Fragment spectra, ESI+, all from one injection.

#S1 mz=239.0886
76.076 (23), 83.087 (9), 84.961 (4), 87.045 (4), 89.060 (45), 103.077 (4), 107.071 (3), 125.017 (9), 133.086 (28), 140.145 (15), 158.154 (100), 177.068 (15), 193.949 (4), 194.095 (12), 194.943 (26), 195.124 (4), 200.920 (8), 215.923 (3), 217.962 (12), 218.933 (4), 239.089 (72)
Best ion formula, uncertain: C10H16NaO5+. This ion alone may not settle the call. Some main peaks are unassigned, so the spectrum may be mixed. tR 1.2 min.

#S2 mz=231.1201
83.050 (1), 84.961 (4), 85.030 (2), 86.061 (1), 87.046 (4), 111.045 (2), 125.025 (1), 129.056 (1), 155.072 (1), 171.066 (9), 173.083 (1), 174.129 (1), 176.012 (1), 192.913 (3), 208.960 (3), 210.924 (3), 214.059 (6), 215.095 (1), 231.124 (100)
Best ion formula, uncertain: C9H20NaO5+. A better scan would help confirm this. tR 1.3 min.

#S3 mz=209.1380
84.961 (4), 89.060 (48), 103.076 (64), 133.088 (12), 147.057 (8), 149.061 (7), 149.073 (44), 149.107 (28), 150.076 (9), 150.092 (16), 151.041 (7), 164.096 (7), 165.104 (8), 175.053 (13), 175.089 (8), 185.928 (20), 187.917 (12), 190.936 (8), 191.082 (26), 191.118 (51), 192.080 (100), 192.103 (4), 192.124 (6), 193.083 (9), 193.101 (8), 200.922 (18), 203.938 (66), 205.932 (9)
Ion formula C9H21O5+; adduct and structure open. A better scan would help confirm this. Some main peaks are unassigned, so the spectrum may be mixed. tR 1.2 min.

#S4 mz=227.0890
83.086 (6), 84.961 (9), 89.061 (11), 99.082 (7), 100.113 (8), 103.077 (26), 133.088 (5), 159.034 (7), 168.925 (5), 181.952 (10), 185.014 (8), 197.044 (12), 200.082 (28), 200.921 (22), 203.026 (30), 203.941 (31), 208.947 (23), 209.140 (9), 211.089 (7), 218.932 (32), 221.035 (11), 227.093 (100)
Reads as inorganic or metal-containing ion. A better scan would help confirm this. Confidence 0.78. tR 1.3 min.

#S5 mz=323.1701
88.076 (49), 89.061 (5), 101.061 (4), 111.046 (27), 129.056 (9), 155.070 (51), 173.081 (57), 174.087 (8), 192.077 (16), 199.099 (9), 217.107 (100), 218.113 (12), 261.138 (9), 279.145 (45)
Best ion formula, uncertain: C14H27O8+. Confidence 0.89. tR 1.2 min.
Peaks: 89.061: C4H9O2+; 111.046: C6H7O2+; 129.056: C6H9O3+; 217.107: C10H17O5+; 279.145: C12H23O7+

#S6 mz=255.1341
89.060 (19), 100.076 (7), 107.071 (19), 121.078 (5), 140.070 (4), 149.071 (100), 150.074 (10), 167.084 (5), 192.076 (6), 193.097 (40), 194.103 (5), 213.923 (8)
Tentatively Cc1ccc(NC(=O)OCCOCCO)cc1N or a related isomer (C12H18N2O4, [M+H]+). Class: Benzene and substituted derivatives. Confidence 0.51. tR 1.2 min.
Structure candidates for C12H18N2O4 [M+H]+, most likely first: Cc1ccc(NC(=O)OCCOCCO)cc1N (0.39); Cc1ccc(N)cc1NC(=O)OCCOCCO (0.21); Cc1c(N)cccc1NC(=O)OCCOCCO (0.15); not listed (0.25)
Peaks: 89.060: C4H9O2+; 100.076: C5H10NO+; 107.071: C4H11O3+; 121.078: C7H9N2+; 140.070: C7H10NO2+; 149.071: C8H9N2O+; 167.084: C8H11N2O2+; 193.097: C10H13N2O2+

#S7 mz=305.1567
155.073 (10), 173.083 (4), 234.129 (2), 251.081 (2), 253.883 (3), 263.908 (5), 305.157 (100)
Best ion formula, uncertain: C12H26NaO7+. A better scan would help confirm this. tR 1.3 min.

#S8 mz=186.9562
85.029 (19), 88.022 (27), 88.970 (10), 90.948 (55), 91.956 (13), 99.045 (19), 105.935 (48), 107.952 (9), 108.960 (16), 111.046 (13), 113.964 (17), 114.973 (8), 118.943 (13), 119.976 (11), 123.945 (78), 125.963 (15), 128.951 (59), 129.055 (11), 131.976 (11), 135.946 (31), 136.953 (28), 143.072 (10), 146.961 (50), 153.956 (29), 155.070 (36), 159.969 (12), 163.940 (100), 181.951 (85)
Reads as inorganic or metal-containing ion. Confidence 0.80. tR 1.3 min.

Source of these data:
Organism or sample type: Homo sapiens
Instrument: Q Exactive
Study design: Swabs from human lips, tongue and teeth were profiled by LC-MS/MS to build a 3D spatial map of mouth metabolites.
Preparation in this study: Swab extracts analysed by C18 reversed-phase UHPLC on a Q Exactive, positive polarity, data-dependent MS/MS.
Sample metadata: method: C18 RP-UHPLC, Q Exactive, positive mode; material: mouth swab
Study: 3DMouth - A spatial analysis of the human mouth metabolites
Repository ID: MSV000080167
